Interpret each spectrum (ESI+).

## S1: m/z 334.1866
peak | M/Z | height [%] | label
1 | 97.0648 | 100 | C6H9O+
2 | 215.1286 | 84 | C11H19O4+
3 | 99.0441 | 78 | C5H7O2+
4 | 101.0597 | 69 | C5H9O2+
5 | 115.0755 | 60 | C6H11O2+
6 | 241.2729 | 52 | 
7 | 131.0705 | 52 | C6H11O3+
8 | 113.0597 | 48 | C6H9O2+
9 | 169.0864 | 44 | C9H13O3+
10 | 123.0808 | 40 | C8H11O+
11 | 109.0650 | 28 | C7H9O+
12 | 307.3113 | 20 | 
13 | 171.0551 | 18 | 
14 | 245.9478 | 17 | 
Result: Ion C15H28NO7+, likely [M+NH4]+ of C15H24O7; structure open. A better scan would help confirm this. Retention 388 s.

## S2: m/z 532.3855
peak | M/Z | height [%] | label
1 | 133.0865 | 100 | 
2 | 277.2172 | 90 | C18H29O2+ (piece *CCOCCOc1ccc(C(C)(C)CC(C)(C)C)cc1)
3 | 165.0916 | 52 | C10H13O2+
4 | 233.1909 | 47 | C16H25O+ (piece *CCOc1ccc(C(C)(C)CC(C)(C)C)cc1)
5 | 403.2341 | 35 | C20H35O8+ (piece *c1ccc(OCCOCCOCCOCCOCCOCCOCCO)cc1)
6 | 121.0652 | 31 | C8H9O+
7 | 177.1128 | 29 | 
8 | 209.1180 | 26 | C12H17O3+
9 | 147.0810 | 14 | C10H11O+
10 | 515.3594 | 14 | C28H51O8+
11 | 321.2437 | 13 | 
12 | 315.1815 | 8 | C16H27O6+
13 | 359.2081 | 6 | C18H31O7+
14 | 191.1073 | 6 | C12H15O2+
15 | 259.2067 | 5 | C18H27O+
16 | 221.1394 | 4 | 
17 | 375.1732 | 4 | 
Result: [M+NH4]+ of C28H50O8, probably CC(C)(C)CC(C)(C)c1ccc(OCCOCCOCCOCCOCCOCCOCCO)cc1. Likely class: Benzene and substituted derivatives. Retention 355 s.
Ranked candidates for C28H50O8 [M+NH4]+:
  CC(C)(C)CC(C)(C)c1ccc(OCCOCCOCCOCCOCCOCCOCCO)cc1 73%
  something else 27%

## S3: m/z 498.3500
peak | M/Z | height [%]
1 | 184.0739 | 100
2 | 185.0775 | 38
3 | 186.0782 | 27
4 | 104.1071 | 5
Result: Ion formula probably C24H51NO7P+. What was isolated is the M+2 isotope of that ion. Retention 435 s.

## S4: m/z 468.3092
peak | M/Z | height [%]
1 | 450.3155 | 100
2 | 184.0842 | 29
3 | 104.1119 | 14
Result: Composition C22H47NO7P+; not identified further. A better scan would help confirm this. Much of the strong signal is not assigned to this ion. Retention 373 s.

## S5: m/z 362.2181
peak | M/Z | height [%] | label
1 | 99.0441 | 100 | C5H7O2+
2 | 97.0647 | 74 | C6H9O+
3 | 101.0599 | 38 | C5H9O2+
4 | 113.0597 | 36 | C6H9O2+
5 | 123.0808 | 30 | C8H11O+
6 | 115.0756 | 27 | C6H11O2+
7 | 157.0866 | 26 | C8H13O3+
8 | 131.0706 | 20 | C6H11O3+
9 | 243.1596 | 19 | C13H23O4+
10 | 121.1011 | 19 | C9H13+
11 | 111.0806 | 18 | C7H11O+
12 | 264.2692 | 14 | 
13 | 109.0641 | 14 | C7H9O+
14 | 132.1385 | 14 | 
15 | 109.1015 | 14 | C8H13+
16 | 302.1507 | 12 | 
17 | 95.0854 | 12 | C7H11+
18 | 123.1167 | 11 | C9H15+
19 | 265.3096 | 10 | 
20 | 201.9614 | 9 | 
21 | 90.9420 | 9 | 
22 | 304.7000 | 9 | 
Result: Ion C17H32NO7+, likely [M+NH4]+ of C17H28O7; structure open. Retention 397 s.

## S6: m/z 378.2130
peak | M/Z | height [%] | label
1 | 99.0440 | 100 | C5H7O2+
2 | 115.0753 | 66 | C6H11O2+
3 | 97.0648 | 66 | C6H9O+
4 | 141.0914 | 50 | C8H13O2+
5 | 131.0701 | 43 | C6H11O3+
6 | 101.0599 | 42 | C5H9O2+
7 | 113.0602 | 39 | C6H9O2+
8 | 123.0805 | 36 | C8H11O+
9 | 111.0804 | 26 | C7H11O+
10 | 142.0983 | 26 | 
11 | 360.2947 | 24 | 
12 | 149.0961 | 19 | C10H13O+
13 | 141.0543 | 18 | C7H9O3+
14 | 98.9876 | 15 | 
15 | 296.1230 | 14 | 
Result: Ion formula probably C17H32NO8+. A better scan would help confirm this. Retention 428 s.

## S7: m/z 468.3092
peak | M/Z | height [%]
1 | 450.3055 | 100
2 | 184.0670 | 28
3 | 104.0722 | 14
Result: Composition C22H47NO7P+; not identified further. A better scan would help confirm this. Retention 380 s.

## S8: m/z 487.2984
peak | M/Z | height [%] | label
1 | 375.1729 | 100 | C21H28O4P+
2 | 319.1102 | 19 | C17H20O4P+
3 | 431.2359 | 15 | C25H36O4P+
Result: [M+H]+ of C29H43O4P; best candidate, uncertain: CC(C)(C)c1cc2c(c(C(C)(C)C)c1)OP(=O)(O)Oc1c(cc(C(C)(C)C)cc1C(C)(C)C)C2. Likely class: Organic phosphoric acids and derivatives. Retention 356 s.
Ranked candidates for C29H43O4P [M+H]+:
  CC(C)(C)c1cc2c(c(C(C)(C)C)c1)OP(=O)(O)Oc1c(cc(C(C)(C)C)cc1C(C)(C)C)C2 54%
  CC(C)(C)c1ccc2c(C(C)(C)C)c1Cc1c(C(C)(C)C)ccc(c1C(C)(C)C)OP(=O)(O)O2 4%
  COP1(=O)Oc2c(cc(C(C)(C)C)cc2C(C)(C)C)-c2cc(C(C)(C)C)cc(C(C)(C)C)c2O1 4%
  CC(C)(C)c1cc2c(c(C(C)(C)C)c1)Cc1c(cc(C(C)(C)C)cc1C(C)(C)C)OP(=O)(O)O2 4%
  something else 34%

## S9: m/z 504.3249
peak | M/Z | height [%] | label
1 | 375.1729 | 100 | C21H28O4P+
2 | 431.2359 | 67 | C25H36O4P+
3 | 487.2984 | 20 | C29H44O4P+
4 | 319.1099 | 7 | C17H20O4P+
Result: Ion formula probably C29H47NO4P+. Retention 364 s.
Ranked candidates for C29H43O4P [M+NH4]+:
  CC(C)(C)c1cc2c(c(C(C)(C)C)c1)OP(=O)(O)Oc1c(cc(C(C)(C)C)cc1C(C)(C)C)C2 47%
  something else 53%

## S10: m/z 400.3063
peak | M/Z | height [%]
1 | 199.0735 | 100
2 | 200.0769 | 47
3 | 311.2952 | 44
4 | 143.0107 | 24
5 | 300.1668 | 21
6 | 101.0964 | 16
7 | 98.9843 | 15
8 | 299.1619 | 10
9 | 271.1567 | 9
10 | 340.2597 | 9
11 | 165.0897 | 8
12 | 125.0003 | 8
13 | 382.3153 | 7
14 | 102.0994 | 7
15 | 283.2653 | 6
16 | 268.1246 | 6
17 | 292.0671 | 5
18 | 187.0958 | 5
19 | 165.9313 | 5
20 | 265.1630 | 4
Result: Ion formula probably C22H42NO5+. A better scan would help confirm this. Retention 375 s.

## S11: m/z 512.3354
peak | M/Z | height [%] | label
1 | 184.0739 | 100 | C5H15NO4P+
2 | 104.1071 | 78 | C5H14NO+
3 | 512.3358 | 53 | C24H51NO8P+ (precursor)
4 | 494.3258 | 13 | C24H49NO7P+
5 | 258.1110 | 5 | C8H21NO6P+
Result: A weak lead: LPC 16:0;O, C24H50NO8P, [M+H]+. Retention 403 s.

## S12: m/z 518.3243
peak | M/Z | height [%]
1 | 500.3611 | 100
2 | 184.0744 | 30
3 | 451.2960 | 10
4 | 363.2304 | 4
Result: Composition C26H49NO7P+; not identified further. A better scan would help confirm this. Much of the strong signal is not assigned to this ion. Retention 367 s.

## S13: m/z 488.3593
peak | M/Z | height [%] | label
1 | 133.0864 | 100 | 
2 | 359.2074 | 88 | C18H31O7+ (piece *c1ccc(OCCOCCOCCOCCOCCOCCO)cc1)
3 | 165.0915 | 83 | C10H13O2+
4 | 277.2169 | 79 | 
5 | 121.0651 | 48 | C8H9O+
6 | 233.1907 | 37 | C16H25O+ (piece *CCOc1ccc(C(C)(C)CC(C)(C)C)cc1)
7 | 209.1179 | 32 | C12H17O3+
8 | 177.1127 | 31 | 
9 | 471.3330 | 19 | C26H47O7+
10 | 376.1757 | 17 | 
11 | 271.1547 | 13 | C14H23O5+
12 | 147.0808 | 13 | C10H11O+
13 | 315.1812 | 10 | C16H27O6+
14 | 321.2444 | 8 | 
15 | 375.1738 | 7 | 
16 | 123.0807 | 6 | C8H11O+
17 | 113.0601 | 5 | C6H9O2+
18 | 167.1066 | 4 | C10H15O2+
Result: [M+NH4]+ of C26H46O7, probably CC(C)(C)CC(C)(C)c1ccc(OCCOCCOCCOCCOCCOCCO)cc1. Likely class: Benzene and substituted derivatives. Retention 375 s.
Ranked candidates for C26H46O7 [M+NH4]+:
  CC(C)(C)CC(C)(C)c1ccc(OCCOCCOCCOCCOCCOCCO)cc1 72%
  something else 28%

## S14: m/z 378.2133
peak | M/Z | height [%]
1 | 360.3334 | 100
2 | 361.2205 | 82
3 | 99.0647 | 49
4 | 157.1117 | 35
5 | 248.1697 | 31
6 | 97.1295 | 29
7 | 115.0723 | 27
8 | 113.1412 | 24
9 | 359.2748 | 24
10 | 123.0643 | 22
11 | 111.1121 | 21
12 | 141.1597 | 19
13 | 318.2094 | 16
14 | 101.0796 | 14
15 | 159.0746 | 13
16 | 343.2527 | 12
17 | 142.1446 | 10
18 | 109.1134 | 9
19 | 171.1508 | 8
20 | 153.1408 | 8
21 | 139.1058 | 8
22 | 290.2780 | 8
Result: Ion formula probably C17H32NO8+. A better scan would help confirm this. Retention 420 s.

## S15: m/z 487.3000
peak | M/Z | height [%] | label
1 | 375.1729 | 100 | C21H28O4P+
2 | 431.2361 | 26 | C25H36O4P+
3 | 319.1104 | 11 | C17H20O4P+
Result: [M+H]+ of C29H43O4P; best candidate, uncertain: CC(C)(C)c1cc2c(c(C(C)(C)C)c1)OP(=O)(O)Oc1c(cc(C(C)(C)C)cc1C(C)(C)C)C2. Likely class: Organic phosphoric acids and derivatives. Retention 365 s.
Ranked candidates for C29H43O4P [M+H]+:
  CC(C)(C)c1cc2c(c(C(C)(C)C)c1)OP(=O)(O)Oc1c(cc(C(C)(C)C)cc1C(C)(C)C)C2 52%
  CC(C)(C)c1ccc2c(C(C)(C)C)c1Cc1c(C(C)(C)C)ccc(c1C(C)(C)C)OP(=O)(O)O2 4%
  COP1(=O)Oc2c(cc(C(C)(C)C)cc2C(C)(C)C)-c2cc(C(C)(C)C)cc(C(C)(C)C)c2O1 4%
  CC(C)(C)c1cc2c(c(C(C)(C)C)c1)Cc1c(cc(C(C)(C)C)cc1C(C)(C)C)OP(=O)(O)O2 4%
  something else 36%

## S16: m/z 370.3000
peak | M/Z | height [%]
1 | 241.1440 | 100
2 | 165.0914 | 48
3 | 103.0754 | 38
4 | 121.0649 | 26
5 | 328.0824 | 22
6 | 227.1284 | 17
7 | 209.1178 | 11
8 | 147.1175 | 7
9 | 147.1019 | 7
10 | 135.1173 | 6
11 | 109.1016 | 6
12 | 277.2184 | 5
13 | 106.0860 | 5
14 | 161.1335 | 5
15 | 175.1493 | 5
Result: Small ions: 147.1175 C11H15+, 147.1019 C7H15O3+, 135.1173 C10H15+, 109.1016 C8H13+. Retention 430 s.

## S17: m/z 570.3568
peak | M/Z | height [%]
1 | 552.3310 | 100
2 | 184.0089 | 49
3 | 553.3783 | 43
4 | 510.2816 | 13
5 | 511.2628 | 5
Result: Ion formula probably C30H53NO7P+. A better scan would help confirm this. Much of the strong signal is not assigned to this ion. Retention 425 s.

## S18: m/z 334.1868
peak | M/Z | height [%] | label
1 | 215.1287 | 100 | C11H19O4+
2 | 97.0649 | 76 | C6H9O+
3 | 119.0859 | 75 | C9H11+
4 | 113.0597 | 58 | C6H9O2+
5 | 120.0891 | 49 | 
6 | 99.0437 | 47 | C5H7O2+
7 | 115.0758 | 47 | C6H11O2+
8 | 101.0595 | 39 | C5H9O2+
9 | 169.0855 | 36 | C9H13O3+
10 | 241.2726 | 33 | 
11 | 157.0869 | 31 | C8H13O3+
12 | 109.0650 | 29 | C7H9O+
13 | 131.0708 | 29 | C6H11O3+
14 | 123.0816 | 23 | C8H11O+
15 | 267.9619 | 18 | 
16 | 240.2713 | 18 | 
17 | 316.2258 | 18 | 
18 | 95.0858 | 18 | C7H11+
19 | 316.2036 | 17 | 
20 | 277.2231 | 16 | 
21 | 136.9316 | 16 | 
22 | 280.3464 | 16 | 
Result: Ion C15H28NO7+, likely [M+NH4]+ of C15H24O7; structure open. A better scan would help confirm this. Retention 422 s.

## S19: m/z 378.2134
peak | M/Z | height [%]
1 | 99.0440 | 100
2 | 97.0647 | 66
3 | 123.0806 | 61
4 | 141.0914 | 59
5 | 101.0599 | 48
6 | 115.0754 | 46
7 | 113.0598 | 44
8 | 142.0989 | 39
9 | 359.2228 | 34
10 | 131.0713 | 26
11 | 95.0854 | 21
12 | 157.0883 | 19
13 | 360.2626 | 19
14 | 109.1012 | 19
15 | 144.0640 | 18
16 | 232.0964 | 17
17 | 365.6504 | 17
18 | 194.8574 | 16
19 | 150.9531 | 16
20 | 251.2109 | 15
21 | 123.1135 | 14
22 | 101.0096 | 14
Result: Small ions: 141.0914 C8H13O2+, 131.0713 C6H11O3+, 109.1012 C8H13+, 101.0599 C5H9O2+, 95.0854 C7H11+. Ranked ion formulas (unconfirmed): C17H32NO8+, score 0.47. Retention 373 s.

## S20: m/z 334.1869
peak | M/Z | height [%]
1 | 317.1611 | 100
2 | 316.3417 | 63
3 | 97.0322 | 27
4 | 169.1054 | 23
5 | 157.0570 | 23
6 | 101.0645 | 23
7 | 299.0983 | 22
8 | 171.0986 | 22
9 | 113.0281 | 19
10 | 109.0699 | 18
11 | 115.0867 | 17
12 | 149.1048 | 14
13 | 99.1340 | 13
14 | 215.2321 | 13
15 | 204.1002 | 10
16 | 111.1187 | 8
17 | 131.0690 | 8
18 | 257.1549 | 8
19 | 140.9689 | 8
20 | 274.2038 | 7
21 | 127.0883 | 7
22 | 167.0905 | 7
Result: Composition C15H28NO7+; not identified further. A better scan would help confirm this. Retention 354 s.

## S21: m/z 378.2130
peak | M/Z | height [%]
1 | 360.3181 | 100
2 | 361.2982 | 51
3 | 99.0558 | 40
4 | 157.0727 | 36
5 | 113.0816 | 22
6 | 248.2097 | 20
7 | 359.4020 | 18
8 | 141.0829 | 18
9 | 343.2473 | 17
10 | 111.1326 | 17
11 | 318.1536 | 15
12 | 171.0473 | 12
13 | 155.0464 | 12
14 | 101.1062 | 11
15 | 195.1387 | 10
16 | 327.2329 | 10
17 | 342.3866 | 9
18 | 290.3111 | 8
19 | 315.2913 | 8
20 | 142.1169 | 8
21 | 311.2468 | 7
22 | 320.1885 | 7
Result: Ion formula probably C17H32NO8+. A better scan would help confirm this. Retention 429 s.

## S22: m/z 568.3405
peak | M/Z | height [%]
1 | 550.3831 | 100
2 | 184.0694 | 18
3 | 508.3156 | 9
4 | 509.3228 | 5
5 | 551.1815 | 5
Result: Composition C30H51NO7P+; not identified further. A better scan would help confirm this. Much of the strong signal is not assigned to this ion. Retention 401 s.

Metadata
Acquired on: LTQ Velos ETD
This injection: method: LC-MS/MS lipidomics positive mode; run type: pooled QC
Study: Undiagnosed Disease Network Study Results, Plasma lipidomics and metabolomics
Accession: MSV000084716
